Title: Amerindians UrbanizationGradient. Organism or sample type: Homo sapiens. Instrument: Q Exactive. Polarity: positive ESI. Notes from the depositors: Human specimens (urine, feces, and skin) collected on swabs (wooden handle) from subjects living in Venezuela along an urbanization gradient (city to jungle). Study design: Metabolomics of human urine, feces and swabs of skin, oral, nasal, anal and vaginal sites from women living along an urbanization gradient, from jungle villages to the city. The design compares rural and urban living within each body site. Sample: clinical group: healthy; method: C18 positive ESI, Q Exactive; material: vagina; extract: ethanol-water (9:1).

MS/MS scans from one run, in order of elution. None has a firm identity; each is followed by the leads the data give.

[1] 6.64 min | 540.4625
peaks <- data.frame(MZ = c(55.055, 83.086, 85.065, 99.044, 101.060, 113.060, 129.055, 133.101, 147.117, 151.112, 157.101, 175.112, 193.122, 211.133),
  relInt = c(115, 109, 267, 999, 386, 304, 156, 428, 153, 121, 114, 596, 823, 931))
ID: Tentative composition C32H62NO5+. Confidence 0.58.
Annotated peaks: 211.133 C12H19O3+; 193.122 C12H17O2+; 175.112 C12H15O+; 157.101 C12H13+; 151.112 C10H15O+; 147.117 C11H15+; 129.055 C6H9O3+; 113.060 C6H9O2+; 101.060 C5H9O2+; 99.044 C5H7O2+; 85.065 C5H9O+; 83.086 C6H11+; 55.055 C4H7+

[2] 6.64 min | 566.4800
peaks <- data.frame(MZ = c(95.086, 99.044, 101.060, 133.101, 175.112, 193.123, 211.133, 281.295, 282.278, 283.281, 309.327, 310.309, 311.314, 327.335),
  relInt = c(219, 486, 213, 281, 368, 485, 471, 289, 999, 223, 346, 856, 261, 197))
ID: By mass alone: 101.060 C5H9O2+, 99.044 C5H7O2+, 95.086 C7H11+.

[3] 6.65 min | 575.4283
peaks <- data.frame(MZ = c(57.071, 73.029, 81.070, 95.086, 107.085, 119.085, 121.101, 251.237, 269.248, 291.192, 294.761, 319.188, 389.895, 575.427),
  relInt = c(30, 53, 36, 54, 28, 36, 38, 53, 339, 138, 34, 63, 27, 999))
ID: Ion C33H60NaO6+, likely [M+Na]+ of C33H60O6; structure open. A better scan would help confirm this. Confidence 0.70.
Annotated peaks: 575.427 C33H60NaO6+ (precursor); 319.188 C17H28NaO4+; 291.192 C16H28NaO3+; 269.248 C17H33O2+; 251.237 C17H31O+; 119.085 C9H11+; 107.085 C8H11+; 95.086 C7H11+; 81.070 C6H9+; 73.029 C3H5O2+; 57.071 C4H9+
